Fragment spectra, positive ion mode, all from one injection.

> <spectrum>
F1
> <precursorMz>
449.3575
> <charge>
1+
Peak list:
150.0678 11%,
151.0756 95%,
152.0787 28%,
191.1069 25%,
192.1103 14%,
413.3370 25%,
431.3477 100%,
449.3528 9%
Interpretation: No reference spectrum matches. Tentative formulas, best first: C23H49N2O6+, score 0.42. Precursor loses H2O to 431.3477, 2 H2O to 413.3370. RT 8.3 min.

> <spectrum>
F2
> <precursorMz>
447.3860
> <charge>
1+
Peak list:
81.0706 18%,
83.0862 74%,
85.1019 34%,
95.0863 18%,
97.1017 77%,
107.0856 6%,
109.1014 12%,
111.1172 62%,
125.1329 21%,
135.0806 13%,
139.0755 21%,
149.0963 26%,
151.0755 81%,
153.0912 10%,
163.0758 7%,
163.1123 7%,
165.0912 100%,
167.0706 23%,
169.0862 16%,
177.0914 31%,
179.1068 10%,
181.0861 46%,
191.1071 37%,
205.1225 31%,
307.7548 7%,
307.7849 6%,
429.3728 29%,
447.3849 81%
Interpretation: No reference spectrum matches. Tentative formulas, best first: C26H55O3S+, score 0.38. By mass alone: 163.1123 C11H15O+, 149.0963 C10H13O+, 135.0806 C9H11O+, 125.1329 C9H17+, 111.1172 C8H15+, 109.1014 C8H13+, 107.0856 C8H11+, 97.1017 C7H13+, 95.0863 C7H11+, 85.1019 C6H13+, 83.0862 C6H11+, 81.0706 C6H9+. RT 8.3 min.

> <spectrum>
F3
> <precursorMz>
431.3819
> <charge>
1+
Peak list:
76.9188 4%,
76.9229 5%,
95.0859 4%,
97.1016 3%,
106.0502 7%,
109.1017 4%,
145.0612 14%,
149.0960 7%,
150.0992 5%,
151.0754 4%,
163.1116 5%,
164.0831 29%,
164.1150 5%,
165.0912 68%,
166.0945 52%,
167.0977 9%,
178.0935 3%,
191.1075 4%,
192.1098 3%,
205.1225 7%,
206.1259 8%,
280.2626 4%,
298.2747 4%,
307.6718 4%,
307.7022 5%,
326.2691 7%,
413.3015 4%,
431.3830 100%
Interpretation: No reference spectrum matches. No confident formula. By mass alone: 149.0960 C10H13O+, 145.0612 C5H9N2O3+, 109.1017 C8H13+, 106.0502 C3H8NO3+, 95.0859 C7H11+. RT 8.0 min.

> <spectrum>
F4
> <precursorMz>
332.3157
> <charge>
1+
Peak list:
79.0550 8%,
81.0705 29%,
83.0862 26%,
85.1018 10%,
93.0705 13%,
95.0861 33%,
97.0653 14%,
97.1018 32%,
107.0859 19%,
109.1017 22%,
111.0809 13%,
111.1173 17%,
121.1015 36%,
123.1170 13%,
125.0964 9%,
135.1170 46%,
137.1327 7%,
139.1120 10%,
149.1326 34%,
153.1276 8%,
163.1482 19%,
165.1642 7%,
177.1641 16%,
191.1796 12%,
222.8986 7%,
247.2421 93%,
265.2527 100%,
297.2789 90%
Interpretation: Tentatively methyl 11-hydroxyoctadecanoate, CCCCCCCC(O)CCCCCCCCCC(=O)OC or a related isomer (C19H38O3, [M+NH4]+). Likely class: Fatty Acyls. RT 8.5 min.
Peak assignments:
  79.0550: C6H7+
  81.0705: C6H9+
  83.0862: C6H11+
  85.1018: C6H13+
  93.0705: C7H9+
  95.0861: C7H11+
  97.0653: C6H9O+
  97.1018: C7H13+
  107.0859: C8H11+
  109.1017: C8H13+
  111.0809: C7H11O+
  111.1173: C8H15+
  121.1015: C9H13+
  123.1170: C9H15+
  125.0964: C8H13O+
  135.1170: C10H15+ (loss of C9H27NO3)
  137.1327: C10H17+ (loss of C9H25NO3)
  139.1120: C9H15O+ (loss of C10H27NO2)
  149.1326: C11H17+ (loss of C8H25NO3)
  153.1276: C10H17O+ (loss of C9H25NO2)
  163.1482: C12H19+ (loss of C7H23NO3)
  165.1642: C12H21+ (loss of C7H21NO3)
  177.1641: C13H21+ (loss of C6H21NO3)
  247.2421: C18H31+ (loss of CH11NO3)
  265.2527: C18H33O+ (loss of CH9NO2)
  297.2789: C19H37O2+ (loss of H2O + NH3)
Chance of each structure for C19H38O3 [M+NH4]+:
  Methyl 12-hydroxyoctadecanoate, CCCCCCC(O)CCCCCCCCCCC(=O)OC: 14%
  methyl 10-hydroxyoctadecanoate, CCCCCCCCC(O)CCCCCCCCC(=O)OC: 10%
  methyl (9R)-9-hydroxyoctadecanoate, CCCCCCCCCC(O)CCCCCCCC(=O)OC: 8%
  methyl 11-hydroxyoctadecanoate, CCCCCCCC(O)CCCCCCCCCC(=O)OC: 7%
  methyl 13-hydroxyoctadecanoate, CCCCCC(O)CCCCCCCCCCCC(=O)OC: 3%
  other: 58%

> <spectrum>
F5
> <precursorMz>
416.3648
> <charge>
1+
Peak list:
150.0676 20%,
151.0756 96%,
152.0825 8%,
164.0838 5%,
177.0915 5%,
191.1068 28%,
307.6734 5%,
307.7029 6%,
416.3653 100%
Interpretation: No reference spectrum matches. Tentative formulas, best first: C24H51NO2P+, score 0.16. By mass alone: 152.0825 C7H10N3O+. RT 8.0 min.

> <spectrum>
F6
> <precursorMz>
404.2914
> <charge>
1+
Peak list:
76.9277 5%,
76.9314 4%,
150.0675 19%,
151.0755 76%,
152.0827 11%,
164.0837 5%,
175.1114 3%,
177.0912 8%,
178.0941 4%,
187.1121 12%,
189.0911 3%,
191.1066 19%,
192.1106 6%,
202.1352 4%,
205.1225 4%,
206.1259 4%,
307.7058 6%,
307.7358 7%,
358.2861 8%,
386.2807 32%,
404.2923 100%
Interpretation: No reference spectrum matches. Tentative formulas, best first: C23H38N3O3+, score 0.85. The first would be C23H37N3O3 as [M+H]+. Under C23H38N3O3+: assigned ions: 386.2807 C23H36N3O2+, 358.2861 C22H36N3O+, 205.1225 C13H17O2+, 202.1352 C12H16N3+, 191.1066 C12H15O2+, 189.0911 C12H13O2+, 187.1121 C13H15O+, 177.0912 C11H13O2+, 175.1114 C12H15O+, 152.0827 C7H10N3O+, 151.0755 C9H11O2+. Precursor loses H2O to 386.2807. RT 8.2 min.

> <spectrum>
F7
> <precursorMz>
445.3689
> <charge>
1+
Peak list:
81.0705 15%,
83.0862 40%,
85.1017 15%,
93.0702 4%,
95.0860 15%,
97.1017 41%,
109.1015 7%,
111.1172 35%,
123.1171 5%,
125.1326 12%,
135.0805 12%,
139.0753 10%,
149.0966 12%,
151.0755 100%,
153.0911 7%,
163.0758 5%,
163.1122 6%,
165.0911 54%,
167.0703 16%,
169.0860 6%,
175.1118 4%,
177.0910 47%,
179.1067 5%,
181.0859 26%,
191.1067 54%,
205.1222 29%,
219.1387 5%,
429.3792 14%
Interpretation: Ion formula probably C29H49O3+. Likely class: Prenol lipids. RT 8.3 min.
Peak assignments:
  81.0705: C6H9+
  83.0862: C6H11+
  85.1017: C6H13+
  93.0702: C7H9+
  95.0860: C7H11+
  97.1017: C7H13+
  109.1015: C8H13+
  111.1172: C8H15+
  123.1171: C9H15+
  125.1326: C9H17+
  135.0805: C9H11O+
  139.0753: C8H11O2+
  149.0966: C10H13O+
  151.0755: C9H11O2+
  153.0911: C9H13O2+
  163.0758: C10H11O2+
  163.1122: C11H15O+
  165.0911: C10H13O2+
  167.0703: C9H11O3+
  169.0860: C9H13O3+
  175.1118: C12H15O+
  177.0910: C11H13O2+
  179.1067: C11H15O2+
  181.0859: C10H13O3+
  191.1067: C12H15O2+
  205.1222: C13H17O2+
  219.1387: C14H19O2+
Chance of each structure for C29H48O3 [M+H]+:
  Cc1c(C)c2c(c(C)c1O)CC(=O)C(C)(CCCC(C)CCCC(C)CCCC(C)C)O2: 4%
  Cc1c(C)c2c(c(C)c1O)CCC(C)(CCCC(C)CCCC(C)CCCC1(C)CO1)O2 (in silico): 3%
  Cc1c(C)c2c(c(C)c1O)CCC(C)(CCCC(C)CCCC(C)CCCC(C)C=O)O2 (in silico): 3%
  other: 90%

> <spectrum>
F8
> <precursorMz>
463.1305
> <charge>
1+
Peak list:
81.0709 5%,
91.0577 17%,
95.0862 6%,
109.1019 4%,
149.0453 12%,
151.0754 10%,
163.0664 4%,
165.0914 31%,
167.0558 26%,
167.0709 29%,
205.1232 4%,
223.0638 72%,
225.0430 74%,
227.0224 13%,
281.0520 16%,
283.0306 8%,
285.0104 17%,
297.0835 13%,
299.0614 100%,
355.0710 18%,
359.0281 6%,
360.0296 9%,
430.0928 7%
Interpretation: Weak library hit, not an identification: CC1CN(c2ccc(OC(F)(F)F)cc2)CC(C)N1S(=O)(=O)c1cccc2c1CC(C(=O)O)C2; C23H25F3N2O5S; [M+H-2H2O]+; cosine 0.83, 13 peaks. No confident formula. By mass alone: 167.0709 C9H11O3+, 95.0862 C7H11+. RT 8.2 min.

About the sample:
Sample origin: Mus musculus
Acquired on: Q Exactive
Study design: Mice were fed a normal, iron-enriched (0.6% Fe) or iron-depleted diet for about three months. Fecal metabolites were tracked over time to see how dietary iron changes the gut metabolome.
Material: feces
Method: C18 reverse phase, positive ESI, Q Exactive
Health: healthy
Extract: methanol-water (4:1)
Project: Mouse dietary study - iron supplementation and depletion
